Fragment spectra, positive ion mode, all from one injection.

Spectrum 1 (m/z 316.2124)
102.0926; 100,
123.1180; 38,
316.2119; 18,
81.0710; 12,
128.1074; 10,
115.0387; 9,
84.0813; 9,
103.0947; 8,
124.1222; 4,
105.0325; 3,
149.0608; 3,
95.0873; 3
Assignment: Likely formula C16H29NO5 ([M+H]+, ion C16H30NO5+). RT 2.6 min.

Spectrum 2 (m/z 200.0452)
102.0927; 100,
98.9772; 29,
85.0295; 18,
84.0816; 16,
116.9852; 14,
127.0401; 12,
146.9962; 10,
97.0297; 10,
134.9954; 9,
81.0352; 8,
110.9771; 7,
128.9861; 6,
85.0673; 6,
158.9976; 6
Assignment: No annotation. RT 0.3 min.

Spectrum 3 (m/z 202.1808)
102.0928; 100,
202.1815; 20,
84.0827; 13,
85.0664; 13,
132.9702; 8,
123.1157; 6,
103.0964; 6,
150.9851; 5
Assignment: Composition C11H24NO2+; not identified further. This scan alone may not settle the call. RT 0.3 min.

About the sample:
Acquired on: maXis
This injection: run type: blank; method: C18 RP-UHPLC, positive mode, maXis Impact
Project: FOOD Project - Plate 1
Repository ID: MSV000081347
